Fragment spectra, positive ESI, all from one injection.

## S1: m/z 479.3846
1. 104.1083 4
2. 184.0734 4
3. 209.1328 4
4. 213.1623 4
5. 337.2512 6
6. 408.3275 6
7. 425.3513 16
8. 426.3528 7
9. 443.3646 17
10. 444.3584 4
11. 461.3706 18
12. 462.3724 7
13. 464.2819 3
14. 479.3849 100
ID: The ion is C28H51N2O4+. A better scan would help confirm this. RT 4.1 min.

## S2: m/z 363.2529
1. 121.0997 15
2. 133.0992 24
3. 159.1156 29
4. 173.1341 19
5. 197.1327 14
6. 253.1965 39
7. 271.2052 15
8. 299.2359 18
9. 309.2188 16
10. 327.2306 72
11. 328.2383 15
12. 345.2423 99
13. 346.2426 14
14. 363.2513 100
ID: Likely formula C22H34O4 ([M+H]+, ion C22H35O4+). A better scan would help confirm this. RT 4.2 min.
Fragment ions: 363.2513: C22H35O4+ precursor | 345.2423: C22H33O3+ (H2O lost) | 328.2383: C22H32O2+• | 327.2306: C22H31O2+ (2 H2O lost) | 299.2359: C21H31O+ (CH2O2 + H2O lost) | 271.2052: C19H27O+ (C3H8O3 lost) | 197.1327: C15H17+ (C7H18O4 lost)
Ranked candidates: Dinorhyocholic acid, CC(C(=O)O)C1CCC2C3C(O)C(O)C4CC(O)CCC4(C)C3CCC12C as [M+H-H2O]+: 11% | CC1C(=O)OC2CC3C4CCC5CC(O)C(O)CC5(C)C4CCC3(C)C21 as [M+H]+: 8% | CC(C(=O)O)C1CCC2C3CCC4CC(O)CCC4(C)C3C(=O)CC12C as [M+H]+: 7% | Dinoravicholic acid, CC(C(=O)O)C1C(O)CC2C3C(O)CC4CC(O)CCC4(C)C3CCC21C as [M+H-H2O]+: 6% | none of these: 68%

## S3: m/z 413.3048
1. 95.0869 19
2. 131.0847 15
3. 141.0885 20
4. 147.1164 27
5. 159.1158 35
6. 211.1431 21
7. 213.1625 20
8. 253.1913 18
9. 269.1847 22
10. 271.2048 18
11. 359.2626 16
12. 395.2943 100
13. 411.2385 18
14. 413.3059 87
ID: The ion is C27H41O3+. RT 4.2 min.

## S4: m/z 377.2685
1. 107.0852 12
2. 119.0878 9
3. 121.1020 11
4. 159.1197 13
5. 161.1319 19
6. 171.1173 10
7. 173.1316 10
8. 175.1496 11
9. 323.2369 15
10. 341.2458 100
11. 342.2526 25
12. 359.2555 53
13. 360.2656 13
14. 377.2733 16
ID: Likely formula C23H36O4 ([M+H]+, ion C23H37O4+). RT 4.2 min.

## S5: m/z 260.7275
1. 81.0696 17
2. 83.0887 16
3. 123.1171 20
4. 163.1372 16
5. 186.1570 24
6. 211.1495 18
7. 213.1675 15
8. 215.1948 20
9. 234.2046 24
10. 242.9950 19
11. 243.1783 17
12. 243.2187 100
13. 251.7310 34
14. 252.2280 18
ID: No confident formula. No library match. RT 4.2 min.

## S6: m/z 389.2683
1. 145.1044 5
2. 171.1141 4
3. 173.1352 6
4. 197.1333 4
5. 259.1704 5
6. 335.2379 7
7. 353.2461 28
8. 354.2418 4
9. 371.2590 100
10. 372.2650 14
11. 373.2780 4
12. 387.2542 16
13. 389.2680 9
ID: Likely formula C24H36O4 ([M+H]+, ion C24H37O4+). A better scan would help confirm this. RT 4.2 min.
Fragment ions: 389.2680: C24H37O4+ precursor | 371.2590: C24H35O3+ (H2O lost) | 353.2461: C24H33O2+ (2 H2O lost)
Ranked candidates for C24H36O4 [M+H]+: 3,12-Diketocholanic acid, CC(CCC(=O)O)C1CCC2C3CCC4CC(=O)CCC4(C)C3CC(=O)C12C: 22% | 3beta-Hydroxy-11-oxo-5beta-chol-8-en-24-oic Acid, CC(CCC(=O)O)C1CCC2C3=C(C(=O)CC21C)C1(C)CCC(O)CC1CC3: 6% | 3alpha-Hydroxy-15-oxo-5beta-chol-8-en-24-oic Acid, CC(CCC(=O)O)C1CC(=O)C2C3=C(CCC21C)C1(C)CCC(O)CC1CC3: 4% | none of these: 68%

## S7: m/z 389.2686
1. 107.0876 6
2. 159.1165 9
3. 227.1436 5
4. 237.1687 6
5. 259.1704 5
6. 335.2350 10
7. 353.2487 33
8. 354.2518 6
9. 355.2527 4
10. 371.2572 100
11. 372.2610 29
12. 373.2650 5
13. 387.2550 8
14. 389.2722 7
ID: Likely formula C24H36O4 ([M+H]+, ion C24H37O4+). A better scan would help confirm this. RT 4.2 min.
Fragment ions: 389.2722: C24H37O4+ precursor | 371.2572: C24H35O3+ (H2O lost) | 227.1436: C16H19O+ (C8H18O3 lost) | 159.1165: C12H15+

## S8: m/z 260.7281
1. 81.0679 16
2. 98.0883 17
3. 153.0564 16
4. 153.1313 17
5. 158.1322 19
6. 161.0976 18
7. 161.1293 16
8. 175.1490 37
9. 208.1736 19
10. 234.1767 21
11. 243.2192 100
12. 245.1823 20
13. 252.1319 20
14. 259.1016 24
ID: No confident formula. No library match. RT 4.2 min.

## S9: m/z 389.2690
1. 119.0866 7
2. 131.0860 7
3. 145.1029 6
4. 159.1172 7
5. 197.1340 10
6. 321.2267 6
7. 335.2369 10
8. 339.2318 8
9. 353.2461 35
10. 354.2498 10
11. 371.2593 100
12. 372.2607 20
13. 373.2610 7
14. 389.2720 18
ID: The ion is C24H37O4+. A better scan would help confirm this. RT 4.3 min.

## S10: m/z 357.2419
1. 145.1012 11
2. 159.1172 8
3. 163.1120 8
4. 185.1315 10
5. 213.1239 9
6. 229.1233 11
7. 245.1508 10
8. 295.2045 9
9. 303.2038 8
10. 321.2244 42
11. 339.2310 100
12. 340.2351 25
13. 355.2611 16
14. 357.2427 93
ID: The ion is C23H33O3+. A better scan would help confirm this. RT 4.3 min.
Fragment ions: 357.2427: C23H33O3+ precursor | 339.2310: C23H31O2+ (H2O lost) | 295.2045: C21H27O+ (C2H6O2 lost) | 185.1315: C14H17+ (C9H16O3 lost) | 163.1120: C11H15O+ (C12H18O2 lost) | 159.1172: C12H15+ (C11H18O3 lost) | 145.1012: C11H13+
Ranked candidates for C23H32O3 [M+H]+: beta-Anhydroepidigitoxigenin, CC12CCC3C(CCC4CC(O)CCC43C)C1=CCC2C1=CC(=O)OC1: 6% | CC12CCC3C(=C1CCC2C1=CC(=O)OC1)CCC1CC(O)CCC13C: 5% | CC12CCC(O)CC1CCC1=C2CCC2(C)C(C3=CC(=O)OC3)CCC12: 4% | none of these: 85%

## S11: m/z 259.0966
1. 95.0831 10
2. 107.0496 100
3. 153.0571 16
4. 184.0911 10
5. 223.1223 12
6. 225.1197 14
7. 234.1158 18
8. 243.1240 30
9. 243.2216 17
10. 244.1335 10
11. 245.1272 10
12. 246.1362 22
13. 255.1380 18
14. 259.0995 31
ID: Tentative composition C15H15O4+. Some main peaks are unassigned, so the spectrum may be mixed. RT 4.3 min.

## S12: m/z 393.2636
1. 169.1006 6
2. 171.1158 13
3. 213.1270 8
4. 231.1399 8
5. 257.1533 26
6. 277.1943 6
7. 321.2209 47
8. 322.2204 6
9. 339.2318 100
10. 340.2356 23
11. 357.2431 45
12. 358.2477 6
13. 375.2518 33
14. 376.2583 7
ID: [M+H]+ of C23H36O5; a weak lead is CC(CC(=O)O)C1CCC2C3C(=O)CC4CC(O)CCC4(C)C3CC(O)C12C or something close to it. RT 4.3 min.
Fragment ions: 375.2518: C23H35O4+ (H2O lost) | 357.2431: C23H33O3+ (2 H2O lost) | 339.2318: C23H31O2+ (3 H2O lost) | 321.2209: C23H29O+ (H8O4 lost) | 277.1943: C21H25+ (C2H12O5 lost) | 213.1270: C15H17O+ (C8H20O4 lost) | 171.1158: C13H15+ | 169.1006: C13H13+
Ranked candidates for C23H36O5 [M+H]+: CC(CC(=O)O)C1CCC2C3C(=O)CC4CC(O)CCC4(C)C3CC(O)C12C: 40% | 20,22-dihydrodigoxigenin, CC12CCC(O)CC1CCC1C2CC(O)C2(C)C(C3COC(=O)C3)CCC12O: 6% | none of these: 54%

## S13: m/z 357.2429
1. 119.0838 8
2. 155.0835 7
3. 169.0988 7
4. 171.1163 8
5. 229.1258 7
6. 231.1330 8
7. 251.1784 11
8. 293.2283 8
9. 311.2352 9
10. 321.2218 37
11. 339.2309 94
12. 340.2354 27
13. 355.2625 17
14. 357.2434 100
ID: Likely formula C23H32O3 ([M+H]+, ion C23H33O3+). RT 4.3 min.
Fragment ions: 357.2434: C23H33O3+ precursor | 339.2309: C23H31O2+ (H2O lost) | 321.2218: C23H29O+ (2 H2O lost) | 251.1784: C19H23+ (C4H10O3 lost) | 171.1163: C13H15+ (C10H18O3 lost)
Ranked candidates: Digitoxigenin, CC12CCC(O)CC1CCC1C2CCC2(C)C(C3=CC(=O)OC3)CCC12O as [M+H-H2O]+: 10% | CC12CCC(O)CC1CCC1=C2CCC2(C)C(C3=CC(=O)OC3)CCC12 as [M+H]+: 8% | beta-Anhydroepidigitoxigenin, CC12CCC3C(CCC4CC(O)CCC43C)C1=CCC2C1=CC(=O)OC1 as [M+H]+: 7% | none of these: 75%

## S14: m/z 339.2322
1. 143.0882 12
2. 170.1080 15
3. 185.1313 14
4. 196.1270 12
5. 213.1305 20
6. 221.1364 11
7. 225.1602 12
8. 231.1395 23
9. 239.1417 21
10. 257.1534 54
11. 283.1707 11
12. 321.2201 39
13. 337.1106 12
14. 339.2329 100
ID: Tentative composition C23H31O2+. RT 4.3 min.

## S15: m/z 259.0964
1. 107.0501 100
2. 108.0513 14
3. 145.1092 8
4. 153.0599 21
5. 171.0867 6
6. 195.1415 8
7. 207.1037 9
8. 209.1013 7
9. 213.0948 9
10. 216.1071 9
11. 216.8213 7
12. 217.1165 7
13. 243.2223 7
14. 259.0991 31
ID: The ion is C15H15O4+. A better scan would help confirm this. RT 4.3 min.

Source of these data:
Organism: Mus musculus
MS platform: maXis
Sample metadata: treatment: saline control; material: cecum
Data set: CalTech murine model autism study
Repository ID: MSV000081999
